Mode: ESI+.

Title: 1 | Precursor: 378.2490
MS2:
[57.0707, 9%] (C4H9+ (piece *CCCC))
[61.0291, 3%]
[71.0497, 4%] (C4H7O+)
[71.0862, 3%]
[73.0291, 7%] (C3H5O2+)
[80.9485, 12%]
[85.0654, 4%]
[88.1125, 6%]
[89.0603, 13%] (C4H9O2+)
[94.1128, 3%]
[97.0084, 16%]
[97.0654, 4%] (C6H9O+)
[102.1282, 9%]
[106.9510, 9%]
[129.0186, 60%] (C5H5O4+)
[133.0862, 7%] (C6H13O3+)
[149.0238, 3%]
[151.0969, 6%] (C6H15O4+)
[157.0134, 6%] (C6H5O5+)
[177.1353, 3%]
[184.8897, 4%]
[185.0811, 100%] (C9H13O4+)
[211.2066, 3%]
[245.1387, 17%] (C12H21O5+ (piece *C(O)(CC(=O)OCCCC)C(=O)OCCCC))
[249.0020, 3%]
[259.1544, 7%] (C13H23O5+)
[264.1517, 3%]
[332.2018, 4%]
$$$$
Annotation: [M+NH4]+ of C18H32O7, probably Tributyl citrate, CCCCOC(=O)CC(O)(CC(=O)OCCCC)C(=O)OCCCC. Class: Carboxylic acids and derivatives. Retention 29.8 min. Collision energy 27.5.
Ranked candidates for C18H32O7 [M+NH4]+: Tributyl citrate, CCCCOC(=O)CC(O)(CC(=O)OCCCC)C(=O)OCCCC 78%; tris(2-methylpropyl) 2-hydroxypropane-1,2,3-tricarboxylate, CC(C)COC(=O)CC(O)(CC(=O)OCC(C)C)C(=O)OCC(C)C 5%; not listed 17%

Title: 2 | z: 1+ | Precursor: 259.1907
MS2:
[57.0708, 11%] (C4H9+)
[83.0498, 4%] (C5H7O+)
[101.0602, 39%] (C5H9O2+)
[111.0445, 44%] (C6H7O2+)
[129.0186, 46%]
[129.0549, 100%] (C6H9O3+)
[147.0654, 38%] (C6H11O4+)
[167.0733, 5%]
[171.1019, 12%] (C9H15O3+ loss of C5H12O)
[185.1176, 12%] (C10H17O3+ loss of C4H10O)
[189.1125, 9%] (C9H17O4+ loss of C5H10)
[217.1591, 5%]
[231.1598, 3%]
[245.1751, 9%] (C13H25O4+ loss of CH2)
$$$$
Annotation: C14H27O4+; most likely C14H26O4 as [M+H]+. No structure assigned. Retention 29.8 min. Collision energy 27.5.
Ranked candidates for C14H26O4 [M+H]+: Diisobutyl adipate, CC(C)COC(=O)CCCCC(=O)OCC(C)C 30%; dibutyladipate, CCCCOC(=O)CCCCC(=O)OCCCC 21%; not listed 49%

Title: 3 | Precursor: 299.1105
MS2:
[55.0550, 2%] (C4H7+)
[57.0706, 3%] (C4H9+)
[59.0314, 2%]
[62.9826, 17%]
[69.0706, 3%] (C5H9+)
[80.9485, 6%]
[81.0706, 3%] (C6H9+)
[83.0862, 3%] (C6H11+)
[90.9774, 2%]
[95.0860, 4%] (C7H11+)
[97.0057, 4%]
[97.0088, 4%]
[97.0652, 3%] (C6H9O+)
[97.1017, 2%] (C7H13+)
[109.1015, 3%] (C8H13+)
[123.0419, 3%] (C5H8NaO2+)
[123.0806, 4%] (C8H11O+)
[123.1170, 3%] (C9H15+)
[123.1567, 2%]
[130.9383, 3%]
[136.1569, 2%]
[137.1325, 2%] (C10H17+)
[139.0746, 2%]
[155.0701, 2%] (C8H11O3+)
[163.0344, 5%]
[185.8356, 2%]
[211.0579, 7%] (C8H12NaO5+ loss of C4H8O2)
[211.1303, 3%] (C10H20NaO3+ loss of C2O4)
[225.0736, 4%] (C9H14NaO5+ loss of C3H6O2)
[231.0602, 3%]
[231.0969, 3%]
[255.1331, 8%]
[263.1993, 2%]
[269.2160, 2%]
[271.0791, 4%] (C10H16NaO7+ loss of C2H4)
[299.1102, 100%] (C12H20NaO7+ (precursor))
$$$$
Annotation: The ion is C12H20NaO7+. Retention 29.8 min. Collision energy 27.5.

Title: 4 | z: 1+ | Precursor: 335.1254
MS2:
[57.0707, 5%] (C4H9+)
[59.0500, 2%] (C3H7O+)
[62.9825, 4%]
[67.9179, 1%]
[69.0438, 1%]
[71.0863, 4%] (C5H11+)
[73.0291, 1%] (C3H5O2+)
[80.9485, 12%]
[82.9456, 5%]
[85.1019, 3%] (C6H13+)
[89.0197, 1%]
[89.0604, 7%]
[90.9773, 4%]
[91.0548, 1%] (C7H7+)
[97.0076, 6%]
[107.0709, 2%] (C4H11O3+)
[112.9094, 1%]
[133.0864, 3%]
[149.0236, 22%] (C8H5O3+)
[151.0970, 2%]
[167.0343, 1%] (C8H7O4+)
[191.0707, 2%] (C11H11O3+)
[209.0815, 4%] (C11H13O4+)
[267.0604, 2%]
[267.0975, 2%]
[293.1278, 8%]
[323.3468, 1%]
[329.7221, 1%]
[335.1260, 100%] (C19H20NaO4+ (precursor))
$$$$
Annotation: Likely Benzyl butyl phthalate, CCCCOC(=O)c1ccccc1C(=O)OCc1ccccc1 or a close isomer (C19H20O4, [M+Na]+). Class: Benzene and substituted derivatives. This ion alone may not settle the call. Retention 29.9 min. Collision energy 27.5.

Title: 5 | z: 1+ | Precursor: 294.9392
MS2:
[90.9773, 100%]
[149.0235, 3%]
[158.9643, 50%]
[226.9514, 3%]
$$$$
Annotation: Reads as inorganic or metal-containing ion. Retention 29.9 min. Collision energy 27.5.

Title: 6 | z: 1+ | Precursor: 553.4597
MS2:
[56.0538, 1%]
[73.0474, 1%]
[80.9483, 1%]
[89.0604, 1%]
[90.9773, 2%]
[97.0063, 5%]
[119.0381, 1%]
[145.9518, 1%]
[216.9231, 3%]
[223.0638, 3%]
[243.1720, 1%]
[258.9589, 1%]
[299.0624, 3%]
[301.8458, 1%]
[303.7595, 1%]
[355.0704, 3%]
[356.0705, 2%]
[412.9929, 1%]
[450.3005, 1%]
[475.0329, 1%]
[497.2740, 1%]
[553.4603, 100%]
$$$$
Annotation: The ion is C35H62NaO3+. This ion alone may not settle the call. Retention 29.9 min. Collision energy 27.5.

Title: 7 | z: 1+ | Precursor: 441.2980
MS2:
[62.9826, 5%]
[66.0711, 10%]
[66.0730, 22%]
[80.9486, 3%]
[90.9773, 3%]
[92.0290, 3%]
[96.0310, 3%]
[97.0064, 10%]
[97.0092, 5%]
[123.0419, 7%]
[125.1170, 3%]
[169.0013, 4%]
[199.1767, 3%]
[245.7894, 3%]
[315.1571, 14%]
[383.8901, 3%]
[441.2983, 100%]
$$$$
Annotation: The ion is C26H42NaO4+. This ion alone may not settle the call. Retention 29.9 min. Collision energy 27.5.

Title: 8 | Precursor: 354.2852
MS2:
[59.0500, 13%] (C3H7O+)
[80.9485, 3%]
[82.9456, 20%]
[87.0447, 10%] (C4H7O2+)
[88.1127, 12%]
[90.9773, 21%]
[101.0966, 4%]
[102.1282, 6%]
[103.0759, 100%] (C5H11O2+)
[119.0708, 4%]
[158.9645, 8%]
$$$$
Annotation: [M+NH4]+ of C17H36O6; best candidate, uncertain: CCCCOCCOCCOCOCCOCCOCCCC. Retention 29.9 min. Collision energy 27.5.
Ranked candidates for C17H36O6 [M+NH4]+: CCCCOCCOCCOCOCCOCCOCCCC 61%; not listed 39%

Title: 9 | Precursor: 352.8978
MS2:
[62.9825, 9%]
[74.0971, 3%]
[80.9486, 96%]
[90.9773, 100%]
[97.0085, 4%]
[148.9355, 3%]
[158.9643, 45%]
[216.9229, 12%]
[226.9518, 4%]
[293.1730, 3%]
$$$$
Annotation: Reads as inorganic or metal-containing ion. Retention 29.9 min. Collision energy 27.5.

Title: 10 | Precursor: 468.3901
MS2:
[80.9486, 30%]
[82.9456, 15%]
[85.1018, 3%]
[89.0603, 90%]
[90.9772, 14%]
[97.0062, 8%]
[97.0092, 7%]
[107.0707, 9%] (C4H11O3+)
[113.1331, 3%]
[115.9679, 3%]
[120.9433, 3%]
[121.1225, 4%]
[128.9538, 16%]
[133.0862, 100%]
[134.9244, 3%]
[149.1175, 14%] (C7H17O3+)
[150.8959, 3%]
[158.9644, 7%]
[177.1124, 28%]
[193.0381, 4%]
[195.1227, 7%] (C8H19O5+)
[206.8938, 9%]
[209.7975, 3%]
[211.1657, 3%]
[213.7573, 3%]
[216.9232, 17%]
[232.9095, 5%]
[239.1489, 8%] (C10H23O6+)
[274.7331, 4%]
[283.1755, 45%] (C12H27O7+)
[396.2357, 4%]
$$$$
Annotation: C24H54NO7+; most likely C24H50O7 as [M+NH4]+. No structure assigned. Class: Organooxygen compounds. Retention 29.9 min. Collision energy 27.5.
Ranked candidates for C24H50O7 [M+NH4]+: Hexaethylene glycol monododecyl ether, CCCCCCCCCCCCOCCOCCOCCOCCOCCOCCO 29%; not listed 71%

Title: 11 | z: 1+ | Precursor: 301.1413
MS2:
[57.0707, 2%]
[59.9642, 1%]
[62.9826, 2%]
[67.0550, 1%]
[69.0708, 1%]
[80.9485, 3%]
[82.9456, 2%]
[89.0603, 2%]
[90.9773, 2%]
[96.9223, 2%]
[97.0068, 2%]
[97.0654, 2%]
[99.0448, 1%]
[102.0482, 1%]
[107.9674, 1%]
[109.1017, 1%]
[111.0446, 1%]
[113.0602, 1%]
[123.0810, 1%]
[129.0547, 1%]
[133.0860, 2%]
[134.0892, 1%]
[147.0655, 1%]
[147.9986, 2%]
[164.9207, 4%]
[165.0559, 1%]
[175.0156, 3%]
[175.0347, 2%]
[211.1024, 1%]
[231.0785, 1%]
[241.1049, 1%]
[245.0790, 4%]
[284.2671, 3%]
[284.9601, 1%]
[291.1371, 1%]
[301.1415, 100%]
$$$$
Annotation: Tentative composition C16H22NaO4+. Retention 29.9 min. Collision energy 27.5.

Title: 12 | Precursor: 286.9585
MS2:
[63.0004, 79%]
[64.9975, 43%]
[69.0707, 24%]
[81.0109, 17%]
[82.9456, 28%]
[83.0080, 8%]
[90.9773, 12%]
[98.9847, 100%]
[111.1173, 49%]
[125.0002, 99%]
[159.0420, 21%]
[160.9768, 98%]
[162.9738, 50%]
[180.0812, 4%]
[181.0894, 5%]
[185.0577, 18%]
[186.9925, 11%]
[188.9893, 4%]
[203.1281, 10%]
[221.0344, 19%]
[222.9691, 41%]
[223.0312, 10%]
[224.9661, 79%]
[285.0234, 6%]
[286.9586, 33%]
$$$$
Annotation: The ion is C6H13Cl3O4P+. What was isolated is the M+2 isotope of that ion. Retention 29.9 min. Collision energy 27.5.

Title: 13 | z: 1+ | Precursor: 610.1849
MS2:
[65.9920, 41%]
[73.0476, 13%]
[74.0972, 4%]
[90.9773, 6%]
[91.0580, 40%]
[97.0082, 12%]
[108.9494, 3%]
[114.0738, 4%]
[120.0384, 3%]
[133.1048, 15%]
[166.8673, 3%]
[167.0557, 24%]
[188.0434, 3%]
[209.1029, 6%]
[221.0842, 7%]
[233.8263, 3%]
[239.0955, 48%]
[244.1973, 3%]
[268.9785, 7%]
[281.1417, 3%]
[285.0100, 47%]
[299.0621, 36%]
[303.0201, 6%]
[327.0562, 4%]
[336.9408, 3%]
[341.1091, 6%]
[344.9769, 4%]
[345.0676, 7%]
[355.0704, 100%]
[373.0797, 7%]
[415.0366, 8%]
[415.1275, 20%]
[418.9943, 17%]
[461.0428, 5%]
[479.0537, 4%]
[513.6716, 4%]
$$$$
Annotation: Reads as siloxane background ion. Retention 30.0 min. Collision energy 27.5.

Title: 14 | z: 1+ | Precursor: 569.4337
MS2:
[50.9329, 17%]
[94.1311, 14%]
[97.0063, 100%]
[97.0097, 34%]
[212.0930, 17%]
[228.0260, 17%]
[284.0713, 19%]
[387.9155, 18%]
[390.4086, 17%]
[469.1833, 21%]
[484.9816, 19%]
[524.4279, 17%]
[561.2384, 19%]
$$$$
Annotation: The ion is C35H62KO3+. This ion alone may not settle the call. Retention 30.0 min. Collision energy 27.5.

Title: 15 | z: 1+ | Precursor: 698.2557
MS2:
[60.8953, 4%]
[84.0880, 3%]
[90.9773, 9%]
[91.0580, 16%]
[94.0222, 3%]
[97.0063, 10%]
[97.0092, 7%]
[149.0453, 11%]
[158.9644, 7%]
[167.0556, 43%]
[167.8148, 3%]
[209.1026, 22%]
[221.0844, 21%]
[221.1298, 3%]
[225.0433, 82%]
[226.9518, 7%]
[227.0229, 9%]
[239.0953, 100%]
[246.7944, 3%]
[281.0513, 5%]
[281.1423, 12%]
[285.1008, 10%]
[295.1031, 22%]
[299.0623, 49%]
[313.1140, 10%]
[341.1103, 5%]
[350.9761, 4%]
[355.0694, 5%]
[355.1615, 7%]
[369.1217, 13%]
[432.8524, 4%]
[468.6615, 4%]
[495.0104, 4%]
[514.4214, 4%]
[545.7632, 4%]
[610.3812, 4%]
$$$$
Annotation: Reads as siloxane background ion. Retention 30.0 min. Collision energy 27.5.

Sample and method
Organism or sample type: Homo sapiens
MS platform: Thermo Q Exactive Orbitrap
This injection: treatment: adipogenic differentiation cocktail; extract: ACN phase; method: ACN phase; reversed phase C18; positive mode; time: day 6; strain: TERT-hWA; material: Adipocyte spheroids
Project: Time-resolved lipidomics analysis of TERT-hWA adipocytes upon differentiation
